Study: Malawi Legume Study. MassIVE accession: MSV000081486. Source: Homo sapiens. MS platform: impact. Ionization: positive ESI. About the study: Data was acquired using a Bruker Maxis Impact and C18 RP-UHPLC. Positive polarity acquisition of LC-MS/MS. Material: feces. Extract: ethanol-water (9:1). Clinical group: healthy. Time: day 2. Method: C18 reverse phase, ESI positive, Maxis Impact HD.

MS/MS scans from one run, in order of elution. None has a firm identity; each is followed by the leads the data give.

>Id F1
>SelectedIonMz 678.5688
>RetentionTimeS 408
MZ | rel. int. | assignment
348.290 | 100 | C22H38NO2+
353.270 | 46 | C21H37O4+
349.292 | 43 | 
350.296 | 13 | 
354.268 | 11 | 
END
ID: Ion formula probably C41H76NO6+. Confidence 0.57.

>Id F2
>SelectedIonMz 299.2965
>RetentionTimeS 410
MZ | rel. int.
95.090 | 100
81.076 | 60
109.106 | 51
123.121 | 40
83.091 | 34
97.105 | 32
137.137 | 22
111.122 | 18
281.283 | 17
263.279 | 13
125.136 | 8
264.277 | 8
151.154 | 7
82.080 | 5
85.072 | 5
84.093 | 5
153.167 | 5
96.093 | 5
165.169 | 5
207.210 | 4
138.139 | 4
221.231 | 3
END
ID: Ion formula probably C19H39O2+. Much of the strong signal is not assigned to this ion.

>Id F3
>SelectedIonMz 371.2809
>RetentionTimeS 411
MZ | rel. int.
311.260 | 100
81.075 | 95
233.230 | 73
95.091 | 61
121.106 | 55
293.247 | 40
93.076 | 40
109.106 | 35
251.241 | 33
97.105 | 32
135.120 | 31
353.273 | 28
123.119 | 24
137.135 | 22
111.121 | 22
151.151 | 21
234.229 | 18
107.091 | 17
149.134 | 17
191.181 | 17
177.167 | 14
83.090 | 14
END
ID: Ion formula probably C21H39O5+. This scan alone may not settle the call. Much of the strong signal is not assigned to this ion.

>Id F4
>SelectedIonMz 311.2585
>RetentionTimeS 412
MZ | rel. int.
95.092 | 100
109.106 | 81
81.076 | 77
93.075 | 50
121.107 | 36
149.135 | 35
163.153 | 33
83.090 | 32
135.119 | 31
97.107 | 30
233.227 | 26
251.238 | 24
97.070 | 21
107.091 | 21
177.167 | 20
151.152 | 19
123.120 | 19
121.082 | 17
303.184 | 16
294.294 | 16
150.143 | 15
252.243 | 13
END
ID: Ion formula probably C19H35O3+. Much of the strong signal is not assigned to this ion.

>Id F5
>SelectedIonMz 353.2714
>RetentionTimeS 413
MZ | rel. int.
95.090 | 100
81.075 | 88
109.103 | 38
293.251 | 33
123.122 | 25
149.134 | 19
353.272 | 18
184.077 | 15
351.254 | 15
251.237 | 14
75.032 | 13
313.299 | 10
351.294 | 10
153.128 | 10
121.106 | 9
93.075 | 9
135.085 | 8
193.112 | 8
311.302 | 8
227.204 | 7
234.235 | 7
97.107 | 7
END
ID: Ion formula probably C21H37O4+. This scan alone may not settle the call. Much of the strong signal is not assigned to this ion.

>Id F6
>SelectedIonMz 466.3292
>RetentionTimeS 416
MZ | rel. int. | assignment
466.333 | 100 | C23H49NO6P+ precursor
294.317 | 77 | C20H40N+
312.325 | 38 | C20H42NO+
155.016 | 34 | 
448.314 | 13 | 
171.129 | 8 | 
295.322 | 8 | 
131.092 | 8 | 
288.971 | 8 | 
205.099 | 7 | C9H18O3P+
294.244 | 7 | 
327.304 | 7 | 
464.331 | 7 | 
80.955 | 6 | 
280.973 | 6 | 
449.310 | 6 | 
183.168 | 6 | 
444.161 | 6 | 
75.049 | 6 | 
265.214 | 6 | 
313.330 | 6 | 
205.130 | 5 | 
END
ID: A weak lead: LPE O-18:1, C23H48NO6P, [M+H]+. Confidence 0.58.

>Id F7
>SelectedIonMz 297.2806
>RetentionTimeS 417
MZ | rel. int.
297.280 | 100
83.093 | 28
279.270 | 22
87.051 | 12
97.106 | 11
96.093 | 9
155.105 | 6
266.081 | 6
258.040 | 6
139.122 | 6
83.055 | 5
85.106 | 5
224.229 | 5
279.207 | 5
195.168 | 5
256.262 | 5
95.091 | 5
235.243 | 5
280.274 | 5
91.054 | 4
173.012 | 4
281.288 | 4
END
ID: Ion formula probably C19H37O2+.

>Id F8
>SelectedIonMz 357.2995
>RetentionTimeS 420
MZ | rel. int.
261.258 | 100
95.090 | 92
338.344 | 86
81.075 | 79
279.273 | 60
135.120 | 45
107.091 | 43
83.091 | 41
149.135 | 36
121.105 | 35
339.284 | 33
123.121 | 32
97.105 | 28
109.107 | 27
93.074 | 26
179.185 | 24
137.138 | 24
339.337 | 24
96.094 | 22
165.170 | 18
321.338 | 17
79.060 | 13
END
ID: The ion is C21H41O4+. Much of the strong signal is not assigned to this ion.

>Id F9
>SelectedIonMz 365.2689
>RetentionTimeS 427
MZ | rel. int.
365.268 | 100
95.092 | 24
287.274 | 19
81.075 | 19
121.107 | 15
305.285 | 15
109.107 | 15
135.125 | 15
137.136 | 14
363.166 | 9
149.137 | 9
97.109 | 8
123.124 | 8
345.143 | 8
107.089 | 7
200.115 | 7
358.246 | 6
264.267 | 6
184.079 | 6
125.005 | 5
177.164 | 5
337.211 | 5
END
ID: Ion formula probably C22H37O4+. This scan alone may not settle the call.

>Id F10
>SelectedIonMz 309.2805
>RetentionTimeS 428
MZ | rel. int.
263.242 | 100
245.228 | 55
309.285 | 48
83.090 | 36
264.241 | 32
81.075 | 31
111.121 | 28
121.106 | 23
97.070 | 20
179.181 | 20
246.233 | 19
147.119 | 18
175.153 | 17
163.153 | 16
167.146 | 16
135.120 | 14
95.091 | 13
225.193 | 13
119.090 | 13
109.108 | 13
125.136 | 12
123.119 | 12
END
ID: The ion is C20H37O2+. Much of the strong signal is not assigned to this ion.

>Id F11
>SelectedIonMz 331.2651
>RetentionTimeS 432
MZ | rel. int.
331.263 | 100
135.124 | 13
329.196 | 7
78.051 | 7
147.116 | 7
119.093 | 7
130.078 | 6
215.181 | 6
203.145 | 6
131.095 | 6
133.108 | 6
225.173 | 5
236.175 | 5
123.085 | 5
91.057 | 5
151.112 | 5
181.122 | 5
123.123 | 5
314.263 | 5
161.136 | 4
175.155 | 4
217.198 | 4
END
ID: The ion is C22H35O2+. This scan alone may not settle the call.

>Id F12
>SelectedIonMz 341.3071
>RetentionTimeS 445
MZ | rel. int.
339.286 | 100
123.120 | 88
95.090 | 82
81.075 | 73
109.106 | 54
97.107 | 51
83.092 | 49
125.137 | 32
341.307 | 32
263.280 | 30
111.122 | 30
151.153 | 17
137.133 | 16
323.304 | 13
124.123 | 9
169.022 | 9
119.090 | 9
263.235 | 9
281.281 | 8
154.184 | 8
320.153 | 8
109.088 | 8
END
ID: Ion formula probably C21H41O3+. Much of the strong signal is not assigned to this ion.

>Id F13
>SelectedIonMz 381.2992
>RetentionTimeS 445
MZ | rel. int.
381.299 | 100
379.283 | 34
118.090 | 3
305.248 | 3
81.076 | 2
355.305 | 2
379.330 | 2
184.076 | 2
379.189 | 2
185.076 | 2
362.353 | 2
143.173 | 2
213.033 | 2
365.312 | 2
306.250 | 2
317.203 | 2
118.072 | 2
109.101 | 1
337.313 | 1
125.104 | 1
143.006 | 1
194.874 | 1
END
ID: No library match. Tentative formulas, best first: C23H41O4+ 0.22.

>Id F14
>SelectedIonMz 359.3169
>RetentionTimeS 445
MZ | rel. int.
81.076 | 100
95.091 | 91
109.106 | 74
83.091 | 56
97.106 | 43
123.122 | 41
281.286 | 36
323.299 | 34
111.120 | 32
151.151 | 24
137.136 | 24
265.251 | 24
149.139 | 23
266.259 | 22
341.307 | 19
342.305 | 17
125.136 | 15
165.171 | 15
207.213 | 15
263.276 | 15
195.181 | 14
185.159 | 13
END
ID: Ion formula probably C21H43O4+. Much of the strong signal is not assigned to this ion.

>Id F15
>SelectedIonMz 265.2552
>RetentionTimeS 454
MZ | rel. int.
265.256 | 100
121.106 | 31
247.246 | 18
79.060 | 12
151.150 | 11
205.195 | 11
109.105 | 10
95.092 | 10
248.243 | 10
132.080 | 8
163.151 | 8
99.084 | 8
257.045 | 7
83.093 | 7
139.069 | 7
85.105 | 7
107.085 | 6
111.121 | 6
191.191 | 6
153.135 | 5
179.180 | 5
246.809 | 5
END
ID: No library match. No confident formula. Precursor loses H2O to 247.246.

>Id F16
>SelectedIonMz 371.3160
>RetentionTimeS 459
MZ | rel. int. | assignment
265.253 | 100 | C18H33O+
283.265 | 41 | C18H35O2+
247.243 | 24 | 
266.258 | 20 | 
139.114 | 16 | 
97.105 | 14 | 
149.133 | 14 | C11H17+
135.119 | 14 | 
89.065 | 13 | 
95.089 | 12 | 
115.080 | 11 | 
83.089 | 10 | 
284.267 | 10 | 
109.105 | 10 | 
335.294 | 9 | C22H39O2+
157.127 | 9 | 
111.083 | 8 | 
97.070 | 8 | 
136.124 | 8 | 
181.160 | 8 | C12H21O+
125.100 | 7 | 
283.239 | 7 | 
END
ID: Ion formula probably C22H43O4+. This scan alone may not settle the call. Confidence 0.85.

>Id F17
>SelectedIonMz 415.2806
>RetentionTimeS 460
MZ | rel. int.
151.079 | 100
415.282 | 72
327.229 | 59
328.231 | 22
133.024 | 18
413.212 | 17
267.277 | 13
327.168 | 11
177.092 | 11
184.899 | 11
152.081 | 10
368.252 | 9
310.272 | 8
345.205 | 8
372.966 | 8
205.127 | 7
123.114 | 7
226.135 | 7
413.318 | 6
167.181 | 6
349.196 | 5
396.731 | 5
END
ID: Ion formula probably C24H40NaO4+. This scan alone may not settle the call. Much of the strong signal is not assigned to this ion.

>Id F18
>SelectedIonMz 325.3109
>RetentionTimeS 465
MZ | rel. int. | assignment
265.254 | 100 | C18H33O+
325.310 | 67 | C21H41O2+ precursor
247.241 | 29 | C18H31+
283.261 | 27 | 
153.127 | 20 | C10H17O+
135.125 | 16 | 
149.134 | 16 | C11H17+
101.065 | 15 | 
97.100 | 15 | C7H13+
111.124 | 15 | 
181.162 | 14 | 
111.083 | 13 | 
185.154 | 12 | C11H21O2+
199.172 | 12 | 
167.145 | 12 | 
83.090 | 11 | 
122.109 | 11 | 
261.897 | 10 | 
157.122 | 9 | C9H17O2+
163.148 | 9 | C12H19+
227.201 | 9 | C14H27O2+
115.081 | 9 | 
END
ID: C21H41O2+; most likely C21H40O2 as [M+H]+. No structure assigned. Class: Fatty Acyls. Confidence 0.74.

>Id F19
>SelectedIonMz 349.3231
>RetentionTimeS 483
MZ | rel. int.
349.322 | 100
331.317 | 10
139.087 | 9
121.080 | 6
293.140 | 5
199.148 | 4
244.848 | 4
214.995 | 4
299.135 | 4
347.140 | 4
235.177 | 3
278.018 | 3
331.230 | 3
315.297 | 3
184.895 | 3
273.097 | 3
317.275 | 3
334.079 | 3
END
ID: Ion formula probably C22H41N2O+. This scan alone may not settle the call.

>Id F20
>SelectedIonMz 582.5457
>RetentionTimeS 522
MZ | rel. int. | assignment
564.533 | 100 | C36H70NO3+
264.267 | 74 | C18H34N+
265.279 | 21 | 
565.539 | 21 | 
566.536 | 17 | 
546.534 | 16 | 
80.955 | 14 | 
282.285 | 12 | 
252.277 | 11 | 
284.812 | 8 | 
579.599 | 7 | 
212.148 | 7 | 
424.781 | 7 | 
404.741 | 7 | 
564.202 | 7 | 
187.151 | 6 | 
466.387 | 6 | 
184.896 | 6 | 
214.848 | 6 | 
218.924 | 6 | 
528.519 | 6 | 
79.061 | 5 | 
END
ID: C36H72NO4+; most likely C36H71NO4 as [M+H]+. No structure assigned. Class: Sphingolipids. Confidence 0.94.

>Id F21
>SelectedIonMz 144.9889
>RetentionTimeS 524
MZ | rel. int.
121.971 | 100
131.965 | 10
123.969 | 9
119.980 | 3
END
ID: Reads as inorganic or metal-containing ion. Confidence 0.80.

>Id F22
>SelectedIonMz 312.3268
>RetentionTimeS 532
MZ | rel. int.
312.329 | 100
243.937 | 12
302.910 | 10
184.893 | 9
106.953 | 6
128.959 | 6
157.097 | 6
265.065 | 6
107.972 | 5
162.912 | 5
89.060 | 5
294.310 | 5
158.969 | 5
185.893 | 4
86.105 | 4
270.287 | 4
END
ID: Ion formula probably C20H42NO+. This scan alone may not settle the call.
